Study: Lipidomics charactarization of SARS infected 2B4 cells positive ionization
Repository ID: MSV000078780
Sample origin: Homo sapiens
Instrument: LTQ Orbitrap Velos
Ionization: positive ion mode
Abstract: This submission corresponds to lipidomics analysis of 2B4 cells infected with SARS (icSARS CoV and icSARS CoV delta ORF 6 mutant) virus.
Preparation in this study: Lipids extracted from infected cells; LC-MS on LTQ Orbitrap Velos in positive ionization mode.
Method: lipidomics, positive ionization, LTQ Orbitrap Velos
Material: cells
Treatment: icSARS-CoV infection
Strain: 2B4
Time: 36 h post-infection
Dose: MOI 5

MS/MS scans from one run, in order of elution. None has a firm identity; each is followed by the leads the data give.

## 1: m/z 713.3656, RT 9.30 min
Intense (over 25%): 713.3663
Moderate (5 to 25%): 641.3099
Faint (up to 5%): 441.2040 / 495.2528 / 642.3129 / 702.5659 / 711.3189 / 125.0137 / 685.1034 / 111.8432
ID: Best ion formula, uncertain: C34H58NaO14+. Another ion of the same compound would help confirm this. Estimated probability 0.64.
Peaks:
495.2528 C24H40NaO9+
713.3663 C34H58NaO14+ precursor

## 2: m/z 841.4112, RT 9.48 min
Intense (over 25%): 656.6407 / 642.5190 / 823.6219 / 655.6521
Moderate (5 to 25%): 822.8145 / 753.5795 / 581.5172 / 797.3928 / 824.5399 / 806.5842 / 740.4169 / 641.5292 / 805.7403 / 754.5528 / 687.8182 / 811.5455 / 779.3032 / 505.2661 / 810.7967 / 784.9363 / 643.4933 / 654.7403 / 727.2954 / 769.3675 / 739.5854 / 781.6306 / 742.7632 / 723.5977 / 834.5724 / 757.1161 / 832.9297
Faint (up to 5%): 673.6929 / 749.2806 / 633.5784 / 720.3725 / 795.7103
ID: Best ion formula, uncertain: C40H66NaO17+. Another ion of the same compound would help confirm this.

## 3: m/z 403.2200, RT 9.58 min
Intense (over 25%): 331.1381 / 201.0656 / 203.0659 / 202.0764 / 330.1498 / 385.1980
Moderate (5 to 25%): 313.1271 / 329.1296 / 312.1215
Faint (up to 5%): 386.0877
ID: Best ion formula, uncertain: C20H33O8+. The selected precursor is its M+2 isotope peak.

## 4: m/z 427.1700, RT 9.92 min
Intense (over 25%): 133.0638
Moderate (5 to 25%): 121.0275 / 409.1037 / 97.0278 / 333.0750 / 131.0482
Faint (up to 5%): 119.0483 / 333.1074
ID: Small ions: 97.0278 C5H5O2+. Candidate ion formulas, none certain: C22H28NaO7+ 0.09. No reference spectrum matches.

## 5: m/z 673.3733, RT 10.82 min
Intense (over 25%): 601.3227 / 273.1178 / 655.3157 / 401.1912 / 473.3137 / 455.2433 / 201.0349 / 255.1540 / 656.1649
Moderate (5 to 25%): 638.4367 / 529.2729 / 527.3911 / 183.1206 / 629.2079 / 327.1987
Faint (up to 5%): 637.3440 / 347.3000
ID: Best ion formula, uncertain: C34H57O13+. This scan alone may not settle the call.

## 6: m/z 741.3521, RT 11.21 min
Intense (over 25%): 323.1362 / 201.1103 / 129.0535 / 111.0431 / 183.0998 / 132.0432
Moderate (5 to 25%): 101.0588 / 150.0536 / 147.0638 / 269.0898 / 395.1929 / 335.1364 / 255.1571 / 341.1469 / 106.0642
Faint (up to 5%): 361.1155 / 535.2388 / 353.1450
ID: Small ions: 129.0535 C6H9O3+, 111.0431 C6H7O2+, 106.0642 C7H8N+, 101.0588 C5H9O2+. Candidate ion formulas, none certain: C39H53N2O12+ 0.17. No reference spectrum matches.

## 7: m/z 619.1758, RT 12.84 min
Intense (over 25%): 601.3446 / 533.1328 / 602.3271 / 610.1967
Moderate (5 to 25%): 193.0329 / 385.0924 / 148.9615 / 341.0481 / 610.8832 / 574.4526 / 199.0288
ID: Best ion formula, uncertain: C33H31O12+. Another ion of the same compound would help confirm this. Some main peaks are unassigned, so the spectrum may be mixed.

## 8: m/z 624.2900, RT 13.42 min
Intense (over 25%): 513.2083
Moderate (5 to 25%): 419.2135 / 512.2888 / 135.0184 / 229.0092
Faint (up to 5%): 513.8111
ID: Candidate ion formulas, none certain: C30H46N3O9S+ 0.13. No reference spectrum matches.
